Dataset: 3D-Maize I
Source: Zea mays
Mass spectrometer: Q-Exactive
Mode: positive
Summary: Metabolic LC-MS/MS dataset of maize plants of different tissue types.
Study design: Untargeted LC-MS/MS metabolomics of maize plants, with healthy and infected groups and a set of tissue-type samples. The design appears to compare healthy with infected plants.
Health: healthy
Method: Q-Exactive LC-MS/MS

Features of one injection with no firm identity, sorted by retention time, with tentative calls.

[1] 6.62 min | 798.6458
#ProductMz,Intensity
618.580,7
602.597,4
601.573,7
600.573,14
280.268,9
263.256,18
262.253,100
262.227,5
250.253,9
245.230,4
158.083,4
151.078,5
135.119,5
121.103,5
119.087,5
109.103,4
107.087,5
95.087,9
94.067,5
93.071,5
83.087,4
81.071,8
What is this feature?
Tentatively the lipid HexCer 40:2;O3 (C46H87NO9, [M+H]+). This scan alone may not settle the call.
Peak formulas, by exact mass: 250.253 = C17H32N+; 262.253 = C18H32N+; 600.573 = C40H74NO2+; 601.573 = C44H73+

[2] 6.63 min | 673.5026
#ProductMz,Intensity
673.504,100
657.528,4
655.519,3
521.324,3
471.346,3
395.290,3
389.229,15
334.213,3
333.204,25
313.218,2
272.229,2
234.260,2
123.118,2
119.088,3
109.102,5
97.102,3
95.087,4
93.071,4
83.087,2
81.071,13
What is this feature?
Best ion formula, uncertain: C39H70NaO7+. This scan alone may not settle the call.
Peak formulas, by exact mass: 93.071 = C7H9+; 95.087 = C7H11+; 97.102 = C7H13+; 109.102 = C8H13+; 313.218 = C21H29O2+; 333.204 = C18H30NaO4+; 389.229 = C21H34NaO5+; 471.346 = C28H48NaO4+; 673.504 = C39H70NaO7+ precursor

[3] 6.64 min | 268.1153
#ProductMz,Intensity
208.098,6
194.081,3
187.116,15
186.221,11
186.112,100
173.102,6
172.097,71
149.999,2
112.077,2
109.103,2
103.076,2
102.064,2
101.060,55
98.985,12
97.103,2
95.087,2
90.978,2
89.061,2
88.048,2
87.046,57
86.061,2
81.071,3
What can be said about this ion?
Likely formula C11H19NO5 ([M+Na]+, ion C11H19NNaO5+). Likely class: Carboxylic acids and derivatives. Another ion of the same compound would help confirm this.
Peak formulas, by exact mass: 101.060 = C5H9O2+; 172.097 = C8H14NO3+; 186.112 = C9H16NO3+; 208.098 = C11H14NO3+

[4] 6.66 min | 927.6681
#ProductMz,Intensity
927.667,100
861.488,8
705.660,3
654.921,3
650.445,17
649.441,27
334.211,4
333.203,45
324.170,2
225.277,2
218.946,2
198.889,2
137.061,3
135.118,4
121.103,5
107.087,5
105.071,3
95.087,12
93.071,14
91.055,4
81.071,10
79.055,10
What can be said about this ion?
Best ion formula, uncertain: C57H92NaO8+.

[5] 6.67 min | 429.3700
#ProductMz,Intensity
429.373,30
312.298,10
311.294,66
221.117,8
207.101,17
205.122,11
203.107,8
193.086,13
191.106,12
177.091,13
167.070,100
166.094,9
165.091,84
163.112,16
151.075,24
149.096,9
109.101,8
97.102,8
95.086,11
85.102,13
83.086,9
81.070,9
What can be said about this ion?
Best ion formula, uncertain: C29H49O2+.
Peak formulas, by exact mass: 81.070 = C6H9+; 83.086 = C6H11+; 85.102 = C6H13+; 95.086 = C7H11+; 97.102 = C7H13+; 109.101 = C8H13+; 149.096 = C10H13O+; 151.075 = C9H11O2+; 163.112 = C11H15O+; 165.091 = C10H13O2+; 177.091 = C11H13O2+; 191.106 = C12H15O2+; 203.107 = C13H15O2+; 205.122 = C13H17O2+; 311.294 = C20H39O2+; 429.373 = C29H49O2+ precursor
Chance of each structure: Cc1c(C)c2c(c(C)c1O)C=CC(C)(CCCC(C)CCCC(C)CCCC(C)C)O2 as [M+H]+, p=0.30; Tocopherylquinone, CC1=C(C)C(=O)C(CCC(C)(O)CCCC(C)CCCC(C)CCCC(C)C)=C(C)C1=O as [M+H-H2O]+, p=0.07; other, p=0.63

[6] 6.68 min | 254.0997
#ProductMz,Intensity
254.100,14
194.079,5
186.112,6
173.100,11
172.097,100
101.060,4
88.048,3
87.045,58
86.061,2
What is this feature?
[M+Na]+ of C10H17NO5; best candidate, uncertain: 2-[acetyl(2-acetyloxyethyl)amino]ethyl acetate, CC(=O)OCCN(CCOC(C)=O)C(C)=O. Likely class: Carboxylic acids and derivatives.
Peak formulas, by exact mass: 87.045 = C4H7O2+; 101.060 = C5H9O2+; 172.097 = C8H14NO3+; 186.112 = C9H16NO3+; 194.079 = C8H13NNaO3+; 254.100 = C10H17NNaO5+ precursor
Chance of each structure for C10H17NO5 [M+Na]+: 2-[acetyl(2-acetyloxyethyl)amino]ethyl acetate, CC(=O)OCCN(CCOC(C)=O)C(C)=O, p=0.65; other, p=0.35

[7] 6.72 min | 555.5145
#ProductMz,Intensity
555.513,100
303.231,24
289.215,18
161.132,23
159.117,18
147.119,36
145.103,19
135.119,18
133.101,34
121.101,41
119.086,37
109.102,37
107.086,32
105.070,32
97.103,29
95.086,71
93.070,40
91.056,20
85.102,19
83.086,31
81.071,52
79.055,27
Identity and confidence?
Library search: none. No confident formula. Small ions: 161.132 C12H17+, 159.117 C12H15+, 133.101 C10H13+, 121.101 C9H13+, 119.086 C9H11+, 109.102 C8H13+, 107.086 C8H11+, 105.070 C8H9+, 95.086 C7H11+, 93.070 C7H9+, 85.102 C6H13+, 83.086 C6H11+, 79.055 C6H7+.

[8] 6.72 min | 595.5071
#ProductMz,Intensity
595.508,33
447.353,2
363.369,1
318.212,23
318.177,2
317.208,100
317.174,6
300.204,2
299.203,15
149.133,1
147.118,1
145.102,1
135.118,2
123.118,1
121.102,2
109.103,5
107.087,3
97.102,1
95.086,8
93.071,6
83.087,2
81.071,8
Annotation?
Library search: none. No confident formula. Small ions: 95.086 C7H11+, 81.071 C6H9+.

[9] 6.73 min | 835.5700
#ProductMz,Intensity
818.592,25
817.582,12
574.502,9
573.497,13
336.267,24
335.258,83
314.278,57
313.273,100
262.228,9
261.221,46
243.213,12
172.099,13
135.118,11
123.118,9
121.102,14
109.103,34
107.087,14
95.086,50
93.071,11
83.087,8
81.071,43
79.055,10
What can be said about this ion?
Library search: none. No confident formula. Small ions: 95.086 C7H11+, 93.071 C7H9+, 81.071 C6H9+.

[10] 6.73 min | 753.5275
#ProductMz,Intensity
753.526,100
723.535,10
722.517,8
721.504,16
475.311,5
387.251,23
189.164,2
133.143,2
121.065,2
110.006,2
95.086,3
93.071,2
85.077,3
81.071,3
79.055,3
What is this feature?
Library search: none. No confident formula. Neutral losses: CH4O to 721.504. Small ions: 121.065 C8H9O+, 95.086 C7H11+, 93.071 C7H9+, 79.055 C6H7+.

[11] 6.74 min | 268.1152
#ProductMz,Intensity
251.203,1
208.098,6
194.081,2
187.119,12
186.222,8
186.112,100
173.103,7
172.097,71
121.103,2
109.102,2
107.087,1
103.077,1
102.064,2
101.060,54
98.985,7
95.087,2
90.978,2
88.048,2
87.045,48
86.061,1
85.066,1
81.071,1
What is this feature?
Likely formula C11H19NO5 ([M+Na]+, ion C11H19NNaO5+). Likely class: Carboxylic acids and derivatives. Another ion of the same compound would help confirm this.
Peak formulas, by exact mass: 87.045 = C4H7O2+; 101.060 = C5H9O2+; 172.097 = C8H14NO3+; 186.112 = C9H16NO3+; 208.098 = C11H14NO3+

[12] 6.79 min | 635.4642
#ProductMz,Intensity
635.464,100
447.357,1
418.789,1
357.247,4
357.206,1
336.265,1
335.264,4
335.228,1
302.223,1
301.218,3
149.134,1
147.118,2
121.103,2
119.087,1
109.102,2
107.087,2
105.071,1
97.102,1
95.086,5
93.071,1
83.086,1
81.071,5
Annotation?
Likely formula C39H64O5 ([M+Na]+, ion C39H64NaO5+).

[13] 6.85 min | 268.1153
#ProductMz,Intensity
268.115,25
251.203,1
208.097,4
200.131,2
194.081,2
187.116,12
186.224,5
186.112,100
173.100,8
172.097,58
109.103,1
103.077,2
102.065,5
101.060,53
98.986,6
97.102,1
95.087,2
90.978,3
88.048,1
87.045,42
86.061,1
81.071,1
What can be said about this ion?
Likely formula C11H19NO5 ([M+Na]+, ion C11H19NNaO5+). Likely class: Carboxylic acids and derivatives. Another ion of the same compound would help confirm this.
Peak formulas, by exact mass: 87.045 = C4H7O2+; 101.060 = C5H9O2+; 172.097 = C8H14NO3+; 186.112 = C9H16NO3+; 268.115 = C11H19NNaO5+ precursor

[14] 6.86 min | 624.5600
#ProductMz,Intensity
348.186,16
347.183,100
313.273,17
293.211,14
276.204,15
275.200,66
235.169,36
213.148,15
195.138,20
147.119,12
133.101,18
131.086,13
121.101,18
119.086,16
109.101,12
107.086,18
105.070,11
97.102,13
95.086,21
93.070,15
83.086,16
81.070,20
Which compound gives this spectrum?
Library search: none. No confident formula. Small ions: 133.101 C10H13+, 131.086 C10H11+, 121.101 C9H13+, 119.086 C9H11+, 109.101 C8H13+, 107.086 C8H11+, 105.070 C8H9+, 97.102 C7H13+, 95.086 C7H11+, 93.070 C7H9+, 83.086 C6H11+, 81.070 C6H9+.

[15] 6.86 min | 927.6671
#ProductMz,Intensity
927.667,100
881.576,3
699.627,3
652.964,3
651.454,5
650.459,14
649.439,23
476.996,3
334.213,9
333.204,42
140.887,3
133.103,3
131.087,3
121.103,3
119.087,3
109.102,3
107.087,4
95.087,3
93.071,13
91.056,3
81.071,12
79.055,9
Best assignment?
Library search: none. No confident formula. Small ions: 109.102 C8H13+, 95.087 C7H11+.
